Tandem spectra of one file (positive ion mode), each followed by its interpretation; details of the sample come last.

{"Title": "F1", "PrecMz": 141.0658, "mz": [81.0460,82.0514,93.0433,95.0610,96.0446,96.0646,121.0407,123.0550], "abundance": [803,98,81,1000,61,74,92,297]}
Likely formula C6H8N2O2 ([M+H]+, ion C6H9N2O2+). This scan alone may not settle the call. tR 0.3 min.
Possible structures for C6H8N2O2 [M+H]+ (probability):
- imidazole propionate, O=C(O)CCc1c[nH]cn1, p=0.32
- 1-hydroxy-3-(1H-imidazol-4-yl)propan-2-one, O=C(CO)Cc1c[nH]cn1, p=0.03
- something else, p=0.65
Peak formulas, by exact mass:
- 123.0550 C6H7N2O+ (loss of H2O)
- 96.0446 C5H6NO+ (loss of CH3NO)
- 95.0610 C5H7N2+ (loss of CH2O2)

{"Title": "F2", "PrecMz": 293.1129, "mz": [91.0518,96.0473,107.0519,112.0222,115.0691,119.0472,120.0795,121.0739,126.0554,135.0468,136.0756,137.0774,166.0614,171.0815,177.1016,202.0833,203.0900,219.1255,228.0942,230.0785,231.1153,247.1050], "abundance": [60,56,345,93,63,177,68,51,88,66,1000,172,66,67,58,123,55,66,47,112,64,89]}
Likely formula C14H16N2O5 ([M+H]+, ion C14H17N2O5+). Class: Carboxylic acids and derivatives. tR 0.6 min.
Peak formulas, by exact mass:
- 177.1016 C10H13N2O+
- 136.0756 C8H10NO+
- 126.0554 C6H8NO2+

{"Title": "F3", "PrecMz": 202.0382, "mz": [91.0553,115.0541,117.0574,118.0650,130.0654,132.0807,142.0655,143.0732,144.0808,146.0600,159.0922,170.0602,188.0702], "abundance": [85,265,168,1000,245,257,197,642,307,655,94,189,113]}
No confident match or formula. tR 0.9 min.

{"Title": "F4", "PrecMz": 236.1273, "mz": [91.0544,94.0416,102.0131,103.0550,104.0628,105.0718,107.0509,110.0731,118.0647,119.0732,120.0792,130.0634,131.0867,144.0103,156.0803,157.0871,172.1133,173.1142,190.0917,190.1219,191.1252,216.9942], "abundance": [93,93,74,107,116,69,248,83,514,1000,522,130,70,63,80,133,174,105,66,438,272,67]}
The ion is C13H18NO3+. This scan alone may not settle the call. tR 0.9 min.
Peak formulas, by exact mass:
- 190.1219 C12H16NO+ (loss of CH2O2)
- 156.0803 C11H10N+ (loss of C2H8O3)
- 119.0732 C8H9N+•
- 118.0647 C8H8N+
- 104.0628 C8H8+•
- 103.0550 C8H7+
- 91.0544 C7H7+

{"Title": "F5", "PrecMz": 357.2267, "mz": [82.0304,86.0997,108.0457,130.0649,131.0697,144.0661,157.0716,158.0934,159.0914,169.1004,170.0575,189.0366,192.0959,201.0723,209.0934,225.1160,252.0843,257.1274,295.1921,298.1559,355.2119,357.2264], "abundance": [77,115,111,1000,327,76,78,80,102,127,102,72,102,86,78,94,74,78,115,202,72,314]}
By mass alone: 159.0914 C10H11N2+, 144.0661 C6H10NO3+, 130.0649 C9H8N+. Often a marker: 130.0649 (indole methylene); isomers are possible. tR 1.0 min.

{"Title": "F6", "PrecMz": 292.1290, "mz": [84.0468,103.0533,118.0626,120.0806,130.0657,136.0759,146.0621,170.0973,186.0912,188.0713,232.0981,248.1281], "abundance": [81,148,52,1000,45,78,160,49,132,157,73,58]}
The ion is C14H18N3O4+. Class: Carboxylic acids and derivatives. This scan alone may not settle the call. tR 1.3 min.
Possible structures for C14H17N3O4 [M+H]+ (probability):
- NC(CO)C(=O)NC(Cc1c[nH]c2ccccc12)C(=O)O, p=0.30
- Trp-Ser, NC(Cc1c[nH]c2ccccc12)C(=O)NC(CO)C(=O)O, p=0.03
- something else, p=0.67
Peak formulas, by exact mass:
- 188.0713 C11H10NO2+
- 186.0912 C12H12NO+
- 136.0759 C8H10NO+
- 130.0657 C9H8N+
- 120.0806 C8H10N+
- 103.0533 C8H7+

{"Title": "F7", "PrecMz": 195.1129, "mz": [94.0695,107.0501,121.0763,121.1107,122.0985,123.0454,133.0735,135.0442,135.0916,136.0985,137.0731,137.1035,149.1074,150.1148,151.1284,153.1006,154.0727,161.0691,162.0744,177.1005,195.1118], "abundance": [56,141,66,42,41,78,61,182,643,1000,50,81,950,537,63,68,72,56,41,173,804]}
Neutral losses: CH2O2 to 149.1074, C2H4O2 to 135.0916. By mass alone: 149.1074 C9H13N2+, 135.0916 C8H11N2+, 121.0763 C7H9N2+. tR 2.1 min.

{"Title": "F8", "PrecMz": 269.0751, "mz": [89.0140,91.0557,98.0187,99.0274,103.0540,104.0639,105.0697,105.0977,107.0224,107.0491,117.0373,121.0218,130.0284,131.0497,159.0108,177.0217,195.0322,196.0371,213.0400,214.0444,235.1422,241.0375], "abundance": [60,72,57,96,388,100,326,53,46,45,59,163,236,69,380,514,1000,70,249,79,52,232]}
By mass alone: 103.0540 C8H7+. tR 2.4 min.

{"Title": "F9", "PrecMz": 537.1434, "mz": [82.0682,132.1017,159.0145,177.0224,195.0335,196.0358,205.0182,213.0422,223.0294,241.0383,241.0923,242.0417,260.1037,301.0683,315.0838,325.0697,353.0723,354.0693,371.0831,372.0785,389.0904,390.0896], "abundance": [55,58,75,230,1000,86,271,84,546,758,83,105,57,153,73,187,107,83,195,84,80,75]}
By mass alone: 132.1017 C6H14NO2+. tR 2.5 min.

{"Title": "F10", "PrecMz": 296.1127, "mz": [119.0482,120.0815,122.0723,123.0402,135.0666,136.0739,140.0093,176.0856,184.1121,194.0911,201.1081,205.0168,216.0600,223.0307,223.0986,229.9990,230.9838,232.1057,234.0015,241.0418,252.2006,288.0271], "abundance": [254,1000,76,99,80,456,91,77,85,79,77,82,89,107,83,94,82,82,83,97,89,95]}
Ion formula probably C14H18NO6+. Another ion of the same compound would help confirm this. tR 2.7 min.
Peak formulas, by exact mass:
- 184.1121 C13H14N+
- 120.0815 C8H10N+
- 119.0482 C8H7O+

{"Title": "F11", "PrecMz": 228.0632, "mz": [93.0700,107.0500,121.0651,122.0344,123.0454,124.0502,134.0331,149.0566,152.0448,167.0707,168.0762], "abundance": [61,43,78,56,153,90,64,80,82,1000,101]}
Likely Indolelactic acid, O=C(O)C(O)Cc1c[nH]c2ccccc12 (C11H11NO3, [M+Na]+). Class: Indoles and derivatives. Another ion of the same compound would help confirm this. tR 3.0 min.
Peak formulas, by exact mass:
- 121.0651 C8H9O+
- 107.0500 C7H7O+
- 93.0700 C7H9+

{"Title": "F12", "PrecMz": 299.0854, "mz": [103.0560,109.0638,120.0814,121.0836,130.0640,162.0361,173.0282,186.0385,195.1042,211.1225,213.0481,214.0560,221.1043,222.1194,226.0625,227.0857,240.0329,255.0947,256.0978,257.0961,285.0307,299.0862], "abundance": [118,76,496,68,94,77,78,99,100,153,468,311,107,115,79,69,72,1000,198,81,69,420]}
Ion formula probably C16H15N2O2S+. This scan alone may not settle the call. tR 3.1 min.
Peak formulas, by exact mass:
- 299.0862 precursor
- 255.0947 C15H15N2S+ (loss of CO2)
- 214.0560 C12H10N2S+•
- 213.0481 C12H9N2S+ (loss of C4H6O2)
- 211.1225 C14H15N2+ (loss of C2O2S)
- 162.0361 C9H8NS+
- 130.0640 C9H8N+
- 120.0814 C8H10N+
- 109.0638 C7H9O+

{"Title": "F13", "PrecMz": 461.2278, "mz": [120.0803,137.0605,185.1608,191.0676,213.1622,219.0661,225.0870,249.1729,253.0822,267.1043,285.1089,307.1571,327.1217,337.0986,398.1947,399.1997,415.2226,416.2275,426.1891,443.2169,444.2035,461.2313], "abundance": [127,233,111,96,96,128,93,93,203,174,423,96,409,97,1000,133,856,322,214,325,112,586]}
Neutral losses: H2O to 443.2169, CH2O2 to 415.2226. By mass alone: 120.0803 C8H10N+. tR 3.1 min.

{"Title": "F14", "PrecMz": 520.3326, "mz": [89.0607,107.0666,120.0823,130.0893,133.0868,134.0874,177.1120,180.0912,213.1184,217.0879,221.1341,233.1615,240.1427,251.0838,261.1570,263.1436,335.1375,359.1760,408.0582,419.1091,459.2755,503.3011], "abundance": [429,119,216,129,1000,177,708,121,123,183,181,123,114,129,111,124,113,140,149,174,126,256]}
Likely undecaethylene glycol, OCCOCCOCCOCCOCCOCCOCCOCCOCCOCCOCCO (C22H46O12, [M+NH4]+). tR 3.2 min.

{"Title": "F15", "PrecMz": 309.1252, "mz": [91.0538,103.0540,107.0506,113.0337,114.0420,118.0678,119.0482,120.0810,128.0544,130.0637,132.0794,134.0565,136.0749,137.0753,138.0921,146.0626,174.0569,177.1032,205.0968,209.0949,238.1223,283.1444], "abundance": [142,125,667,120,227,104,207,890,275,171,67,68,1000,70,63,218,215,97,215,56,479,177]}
[M+H]+ of C15H20N2O3S; best candidate, uncertain: benzylpenilloic acid, CC1(C)SC(CNC(=O)Cc2ccccc2)NC1C(=O)O. This scan alone may not settle the call. tR 3.3 min.
Possible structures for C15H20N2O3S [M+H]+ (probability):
- benzylpenilloic acid, CC1(C)SC(CNC(=O)Cc2ccccc2)NC1C(=O)O, p=0.67
- something else, p=0.33
Peak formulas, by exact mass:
- 205.0968 C11H13N2O2+
- 146.0626 C6H12NOS+
- 138.0921 C8H12NO+
- 136.0749 C8H10NO+
- 120.0810 C8H10N+
- 119.0482 C8H7O+
- 118.0678 C5H12NS+
- 113.0337 C4H5N2O2+
- 103.0540 C8H7+
- 91.0538 C7H7+

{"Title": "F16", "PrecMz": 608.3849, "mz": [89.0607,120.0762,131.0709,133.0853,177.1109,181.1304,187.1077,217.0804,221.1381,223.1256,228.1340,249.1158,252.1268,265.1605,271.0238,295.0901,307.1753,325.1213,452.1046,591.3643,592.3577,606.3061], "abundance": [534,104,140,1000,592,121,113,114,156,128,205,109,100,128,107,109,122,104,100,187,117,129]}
Likely HO-PEG13-OH, OCCOCCOCCOCCOCCOCCOCCOCCOCCOCCOCCOCCOCCO (C26H54O14, [M+NH4]+). tR 3.4 min.

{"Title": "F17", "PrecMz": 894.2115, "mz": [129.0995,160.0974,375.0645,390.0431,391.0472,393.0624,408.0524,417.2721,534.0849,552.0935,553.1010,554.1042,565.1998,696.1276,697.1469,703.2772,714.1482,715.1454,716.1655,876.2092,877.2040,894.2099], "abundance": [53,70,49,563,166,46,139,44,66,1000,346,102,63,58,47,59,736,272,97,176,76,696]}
Neutral losses: C6H12O6 to 714.1482. By mass alone: 160.0974 C7H14NO3+. tR 3.7 min.

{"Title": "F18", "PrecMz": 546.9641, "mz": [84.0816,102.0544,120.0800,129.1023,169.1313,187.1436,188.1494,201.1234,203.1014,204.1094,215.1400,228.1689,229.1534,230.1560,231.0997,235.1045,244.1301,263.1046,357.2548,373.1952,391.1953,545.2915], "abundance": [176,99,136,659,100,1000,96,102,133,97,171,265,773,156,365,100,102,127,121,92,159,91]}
By mass alone: 129.1023 C6H13N2O+, 120.0800 C8H10N+, 102.0544 C4H8NO2+. tR 3.8 min.

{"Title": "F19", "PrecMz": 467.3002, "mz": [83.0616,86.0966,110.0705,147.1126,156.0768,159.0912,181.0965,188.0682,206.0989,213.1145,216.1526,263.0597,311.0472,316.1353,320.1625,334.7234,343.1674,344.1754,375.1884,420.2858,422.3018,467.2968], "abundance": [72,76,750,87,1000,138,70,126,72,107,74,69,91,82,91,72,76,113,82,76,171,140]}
By mass alone: 159.0912 C10H11N2+, 156.0768 C6H10N3O2+, 147.1126 C6H15N2O2+, 110.0705 C5H8N3+, 86.0966 C5H12N+. Often a marker: 110.0705 (histidine immonium); isomers are possible. tR 3.9 min.

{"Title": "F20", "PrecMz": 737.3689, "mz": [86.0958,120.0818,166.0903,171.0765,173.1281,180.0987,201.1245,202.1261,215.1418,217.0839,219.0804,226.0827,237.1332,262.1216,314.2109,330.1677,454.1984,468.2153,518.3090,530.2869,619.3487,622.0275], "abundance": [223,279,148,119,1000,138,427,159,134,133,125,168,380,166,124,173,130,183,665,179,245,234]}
By mass alone: 171.0765 C7H11N2O3+, 86.0958 C5H12N+. Often a marker: 86.0958 (leucine or isoleucine immonium); isomers are possible. tR 3.9 min.

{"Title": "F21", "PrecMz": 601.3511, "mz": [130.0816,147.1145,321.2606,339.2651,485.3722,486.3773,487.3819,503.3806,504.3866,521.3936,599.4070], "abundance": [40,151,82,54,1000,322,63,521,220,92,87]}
Likely formula C30H52N2O8S ([M+H]+, ion C30H53N2O8S+). tR 4.5 min.

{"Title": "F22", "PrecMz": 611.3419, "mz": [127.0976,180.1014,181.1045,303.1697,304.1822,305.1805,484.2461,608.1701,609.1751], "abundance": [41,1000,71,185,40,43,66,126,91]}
Likely formula C33H46N4O7 ([M+H]+, ion C33H47N4O7+). This scan alone may not settle the call. tR 4.5 min.
Peak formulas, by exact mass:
- 484.2461 C31H34NO4+
- 305.1805 C12H25N4O5+
- 303.1697 C17H23N2O3+
- 180.1014 C10H14NO2+
- 127.0976 C5H11N4+

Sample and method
Organism: Mus musculus
MS platform: impact
Run details: method: C18 RP-UHPLC, Bruker Maxis Impact, positive ESI; material: caecum tissue; health: healthy; extract: methanol-water (1:1)
Data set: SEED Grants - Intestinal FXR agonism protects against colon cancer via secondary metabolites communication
Keywords: SEED Grants, Mouse, GNPS, Metabolomics
Repository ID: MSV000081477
